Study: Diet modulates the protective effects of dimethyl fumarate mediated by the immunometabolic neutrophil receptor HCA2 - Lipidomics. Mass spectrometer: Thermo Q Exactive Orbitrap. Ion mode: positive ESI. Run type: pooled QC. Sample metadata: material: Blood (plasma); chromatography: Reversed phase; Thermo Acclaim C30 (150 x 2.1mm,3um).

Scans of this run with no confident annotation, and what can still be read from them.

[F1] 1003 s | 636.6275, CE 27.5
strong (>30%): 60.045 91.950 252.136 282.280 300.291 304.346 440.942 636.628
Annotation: Ion formula probably C41H82NO3+.

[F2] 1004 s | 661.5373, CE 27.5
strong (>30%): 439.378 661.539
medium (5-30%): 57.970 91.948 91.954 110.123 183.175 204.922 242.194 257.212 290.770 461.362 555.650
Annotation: Ion formula probably C39H74NaO6+.

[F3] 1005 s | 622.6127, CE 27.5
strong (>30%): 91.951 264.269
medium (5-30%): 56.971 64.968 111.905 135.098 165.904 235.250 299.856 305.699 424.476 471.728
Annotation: Ion formula probably C40H80NO3+. Much of the strong signal is not assigned to this ion.

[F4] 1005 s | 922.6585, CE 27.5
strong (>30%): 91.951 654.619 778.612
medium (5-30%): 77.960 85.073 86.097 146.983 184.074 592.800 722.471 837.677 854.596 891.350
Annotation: Precursor loses C5H8 to 854.596. Small ions: 86.097 C5H12N+.

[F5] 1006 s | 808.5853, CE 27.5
strong (>30%): 91.953 146.983 [C2H5NaO4P+] 184.074
medium (5-30%): 86.097 [C5H12N+] 98.998 189.223 473.523 543.314 625.514 639.629 [C41H83O4+ loss of C3HNNaO4P]
Annotation: Ion formula probably C44H84NNaO8P+. Class: Glycerophospholipids. Another ion of the same compound would help confirm this.

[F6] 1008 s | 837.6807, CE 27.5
strong (>30%): 654.618 778.611 [C44H86NNaO6P+ loss of C3H9N]
medium (5-30%): 86.097 [C5H12N+] 146.982 [C2H5NaO4P+]
weak (<5%): 91.952 614.624 837.677 [C47H95N2NaO6P+ precursor]
Annotation: Probably SM 42:1;O2, C47H95N2O6P, as [M+Na]+.

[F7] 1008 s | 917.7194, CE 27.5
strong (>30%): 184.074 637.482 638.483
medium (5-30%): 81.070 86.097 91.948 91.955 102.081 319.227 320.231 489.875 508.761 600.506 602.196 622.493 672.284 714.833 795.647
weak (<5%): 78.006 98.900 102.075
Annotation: Small ions: 86.097 C5H12N+, 81.070 C6H9+.

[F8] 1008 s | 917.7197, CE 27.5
strong (>30%): 637.483 917.723 [C57H98NaO7+ precursor]
medium (5-30%): 91.953 101.970 319.226 [C18H32NaO3+] 621.490
weak (<5%): 67.055 [C5H7+] 81.070 [C6H9+] 95.086 [C7H11+] 135.117 [C10H15+] 141.920 160.898 301.216 599.507 729.647 [C47H85O5+ loss of C10H13NaO2] 762.645
Annotation: Likely formula C57H98O7 ([M+Na]+, ion C57H98NaO7+).

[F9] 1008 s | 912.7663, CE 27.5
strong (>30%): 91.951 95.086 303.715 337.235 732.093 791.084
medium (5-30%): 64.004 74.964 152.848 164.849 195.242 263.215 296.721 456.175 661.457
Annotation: Ion formula probably C57H102NO7+. Another ion of the same compound would help confirm this. Much of the strong signal is not assigned to this ion.

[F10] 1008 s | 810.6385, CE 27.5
strong (>30%): 184.074 [C5H15NO4P+]
medium (5-30%): 57.070 [C4H9+] 71.086 [C5H11+] 85.102 [C6H13+] 86.097 [C5H12N+] 91.952 146.982
weak (<5%): 57.034 [C3H5O+] 83.085 165.065 669.625
Annotation: Ion formula probably C47H89NO7P+. Class: Glycerophospholipids.

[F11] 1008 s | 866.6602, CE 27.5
strong (>30%): 91.951 146.982 [C2H5NaO4P+] 184.074 683.597
medium (5-30%): 86.097 [C5H12N+] 198.065 208.103 223.172 326.790 448.800 497.547 559.560 614.768
Annotation: Composition C48H94NNaO8P+; not identified further. Class: Glycerophospholipids.

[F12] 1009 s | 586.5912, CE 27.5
strong (>30%): 264.269 [C18H34N+]
medium (5-30%): 61.957 91.950 91.955 100.037 169.182 236.238 [C16H30N+] 250.255 [C17H32N+] 268.270 418.200 473.708 509.016 574.099
Annotation: Ion formula probably C40H76NO+. Another ion of the same compound would help confirm this.

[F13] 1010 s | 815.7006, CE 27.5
strong (>30%): 184.074 [C5H15NO4P+]
weak (<5%): 86.097
Annotation: Likely formula C47H95N2O6P ([M+H]+, ion C47H96N2O6P+).

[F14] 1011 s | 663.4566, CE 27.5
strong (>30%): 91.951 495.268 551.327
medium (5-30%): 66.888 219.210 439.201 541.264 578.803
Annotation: Composition C42H64O4P+; not identified further. A better scan would help confirm this.

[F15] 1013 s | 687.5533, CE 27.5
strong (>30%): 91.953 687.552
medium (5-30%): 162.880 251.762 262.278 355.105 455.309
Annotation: Composition C41H76NaO6+; not identified further. Another ion of the same compound would help confirm this. Much of the strong signal is not assigned to this ion.

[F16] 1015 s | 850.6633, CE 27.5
strong (>30%): 71.086 [C5H11+] 86.097 [C5H12N+] 91.948 91.954 146.982 [C2H5NaO4P+] 184.074 667.604 791.588 850.657
medium (5-30%): 370.979 543.042 596.377
Annotation: Probably PC O-40:2, C48H94NO7P, as [M+Na]+.

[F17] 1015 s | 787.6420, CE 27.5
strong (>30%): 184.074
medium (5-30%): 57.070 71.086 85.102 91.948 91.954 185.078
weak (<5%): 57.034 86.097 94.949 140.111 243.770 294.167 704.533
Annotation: [M+H]+ of PE O-40:2, C45H88NO7P. What was isolated is the M+1 isotope of that ion. The spectrum may be mixed.

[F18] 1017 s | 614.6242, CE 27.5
strong (>30%): 264.269 [C18H34N+]
medium (5-30%): 91.950
weak (<5%): 151.826 259.133 366.801 580.303
Annotation: Tentatively the lipid Cer 42:1;O2 (C42H83NO3, [M+H-2H2O]+). A better scan would help confirm this.

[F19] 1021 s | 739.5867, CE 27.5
strong (>30%): 739.586 [C45H80NaO6+ precursor]
medium (5-30%): 52.912 81.070 [C6H9+] 91.949 91.955 95.086 [C7H11+] 100.940 172.954 183.175 [C12H23O+] 250.211 254.991 386.217 439.379 461.360 [C27H50NaO4+] 517.427 539.407 [C33H56NaO4+] 702.638
Annotation: Ion formula probably C45H80NaO6+.
